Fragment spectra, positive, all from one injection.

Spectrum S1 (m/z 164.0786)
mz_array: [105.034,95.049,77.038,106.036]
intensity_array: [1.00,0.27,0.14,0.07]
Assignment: Ion formula C10H11O2+; adduct and structure open. What was isolated is the M+1 isotope of that ion. Estimated probability 0.97. Observed at 4.4 min.

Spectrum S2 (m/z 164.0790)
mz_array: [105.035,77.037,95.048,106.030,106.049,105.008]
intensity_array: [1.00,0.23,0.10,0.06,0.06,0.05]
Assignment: Ion formula C10H11O2+; adduct and structure open. What was isolated is the M+1 isotope of that ion. Estimated probability 0.93. Observed at 4.5 min.

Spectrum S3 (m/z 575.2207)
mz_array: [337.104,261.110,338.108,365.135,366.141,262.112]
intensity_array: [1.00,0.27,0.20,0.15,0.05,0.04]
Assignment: Best ion formula, uncertain: C31H36NaO9+. Estimated probability 0.60. Observed at 4.5 min.

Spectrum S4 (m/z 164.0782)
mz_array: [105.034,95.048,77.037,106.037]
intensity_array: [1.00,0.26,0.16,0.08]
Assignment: Ion formula C10H11O2+; adduct and structure open. What was isolated is the M+1 isotope of that ion. Estimated probability 0.96. Observed at 4.5 min.

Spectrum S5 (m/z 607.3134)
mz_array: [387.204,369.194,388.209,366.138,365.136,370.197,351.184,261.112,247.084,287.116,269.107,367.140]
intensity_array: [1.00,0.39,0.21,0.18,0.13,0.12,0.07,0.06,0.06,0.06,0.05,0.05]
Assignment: Ion C33H43N4O7+, likely [M+H]+ of C33H42N4O7; structure open. Class: Tetrapyrroles and derivatives. This scan alone may not settle the call. Estimated probability 0.81. Observed at 4.7 min.
Assigned peaks: 366.138 C21H20NO5+

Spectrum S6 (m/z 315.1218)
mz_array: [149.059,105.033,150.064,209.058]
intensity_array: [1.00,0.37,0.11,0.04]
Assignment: Ion C18H19O5+, likely [M+H]+ of C18H18O5; structure open. This scan alone may not settle the call. Estimated probability 0.84. Observed at 4.9 min.
Assigned peaks: 105.033 C7H5O+; 149.059 C9H9O2+; 209.058 C14H9O2+

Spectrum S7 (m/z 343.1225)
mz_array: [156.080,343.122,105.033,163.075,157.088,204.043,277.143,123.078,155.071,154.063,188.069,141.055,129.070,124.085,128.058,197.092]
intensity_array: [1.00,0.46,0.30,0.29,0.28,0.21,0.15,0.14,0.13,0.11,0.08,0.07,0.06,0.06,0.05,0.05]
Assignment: Formula candidates: C17H19N4O2S+ (95% of fragment height). Observed at 4.9 min.

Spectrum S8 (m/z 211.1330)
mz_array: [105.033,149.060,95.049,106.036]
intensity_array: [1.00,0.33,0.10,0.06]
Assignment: Ion C12H19O3+, likely [M+H]+ of C12H18O3; structure open. Estimated probability 0.84. Observed at 5.0 min.
Assigned peaks: 95.049 C6H7O+; 105.033 C7H5O+; 149.060 C9H9O2+ (loss of C3H10O)

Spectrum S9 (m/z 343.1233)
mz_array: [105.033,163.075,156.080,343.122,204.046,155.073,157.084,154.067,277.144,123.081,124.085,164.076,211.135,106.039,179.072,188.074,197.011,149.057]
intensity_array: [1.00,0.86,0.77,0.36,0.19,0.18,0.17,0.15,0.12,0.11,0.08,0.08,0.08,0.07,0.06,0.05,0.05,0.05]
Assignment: Formula candidates: C17H19N4O2S+ (96% of fragment height). The first would be C17H18N4O2S as [M+H]+. If C17H19N4O2S+: peaks explained: 277.144 C17H17N4+, 197.011 C6H5N4O2S+, 188.074 C8H14NO2S+, 163.075 C10H11O2+, 156.080 C11H10N+, 123.081 C8H11O+, 106.039 C5H4N3+, 105.033 C7H5O+. Observed at 5.0 min.

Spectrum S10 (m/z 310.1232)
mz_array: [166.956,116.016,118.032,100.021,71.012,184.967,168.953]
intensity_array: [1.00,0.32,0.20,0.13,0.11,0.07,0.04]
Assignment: Best ion formula, uncertain: C12H25NO4PS+. Estimated probability 0.67. Observed at 5.0 min.
Candidates for C12H24NO4PS [M+H]+, with the chance of each: CCCCOP(=O)(OCCCC)SC=CC(=O)NC (in silico) 0.13; not listed 0.87
Assigned peaks: 100.021 C4H6NS+; 116.016 C4H6NOS+; 118.032 C4H8NOS+; 166.956 C3H4O4PS+

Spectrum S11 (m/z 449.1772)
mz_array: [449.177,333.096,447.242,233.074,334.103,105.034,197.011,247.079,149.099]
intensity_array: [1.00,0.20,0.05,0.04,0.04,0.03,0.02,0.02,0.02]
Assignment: Best ion formula, uncertain: C21H30NaO9+. This scan alone may not settle the call. Estimated probability 0.86. Observed at 5.0 min.
Assigned peaks: 105.034 C7H5O+; 333.096 C15H18NaO7+; 449.177 C21H30NaO9+ (precursor)

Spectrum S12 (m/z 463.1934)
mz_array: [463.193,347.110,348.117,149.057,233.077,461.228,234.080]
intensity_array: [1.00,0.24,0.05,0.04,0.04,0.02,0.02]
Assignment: Ion C22H32NaO9+, likely [M+Na]+ of C22H32O9; structure open. Estimated probability 0.88. Observed at 5.3 min.
Assigned peaks: 149.057 C7H10NaO2+; 233.077 C11H14NaO4+; 347.110 C16H20NaO7+; 463.193 C22H32NaO9+ (precursor)

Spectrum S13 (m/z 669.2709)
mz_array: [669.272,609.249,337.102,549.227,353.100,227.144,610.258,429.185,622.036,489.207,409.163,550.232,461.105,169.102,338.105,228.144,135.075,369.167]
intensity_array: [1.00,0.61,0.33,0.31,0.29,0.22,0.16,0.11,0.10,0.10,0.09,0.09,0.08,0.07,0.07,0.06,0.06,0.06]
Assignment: Best ion formula, uncertain: C30H46NaO15+. This scan alone may not settle the call. Estimated probability 0.73. Observed at 5.4 min.
Assigned peaks: 169.102 C13H13+; 227.144 C16H19O+; 369.167 C20H26NaO5+; 429.185 C22H30NaO7+; 489.207 C24H34NaO9+; 549.227 C26H38NaO11+; 609.249 C28H42NaO13+ (loss of C2H4O2); 669.272 C30H46NaO15+ (precursor)

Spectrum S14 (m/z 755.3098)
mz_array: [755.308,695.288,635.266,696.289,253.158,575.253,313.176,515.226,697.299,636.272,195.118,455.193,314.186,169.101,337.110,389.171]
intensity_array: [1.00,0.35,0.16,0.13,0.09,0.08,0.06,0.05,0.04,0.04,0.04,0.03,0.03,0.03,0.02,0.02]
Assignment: Best ion formula, uncertain: C34H52NaO17+. Estimated probability 0.67. Observed at 5.5 min.
Assigned peaks: 169.101 C13H13+; 195.118 C15H15+; 313.176 C18H26NaO3+; 695.288 C32H48NaO15+ (loss of C2H4O2); 697.299 C32H50NaO15+ (loss of C2H2O2); 755.308 C34H52NaO17+ (precursor)

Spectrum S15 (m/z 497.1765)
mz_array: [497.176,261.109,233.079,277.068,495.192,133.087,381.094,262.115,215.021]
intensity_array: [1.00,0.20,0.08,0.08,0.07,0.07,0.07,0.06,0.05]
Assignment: Ion C25H30NaO9+, likely [M+Na]+ of C25H30O9; structure open. Class: Benzene and substituted derivatives. This scan alone may not settle the call. Estimated probability 0.87. Observed at 5.6 min.
Assigned peaks: 133.087 C6H13O3+; 215.021 C8H7O7+; 261.109 C13H18NaO4+; 381.094 C19H18NaO7+; 497.176 C25H30NaO9+ (precursor)

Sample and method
Sample origin: Homo sapiens
Acquired on: maXis
Preparation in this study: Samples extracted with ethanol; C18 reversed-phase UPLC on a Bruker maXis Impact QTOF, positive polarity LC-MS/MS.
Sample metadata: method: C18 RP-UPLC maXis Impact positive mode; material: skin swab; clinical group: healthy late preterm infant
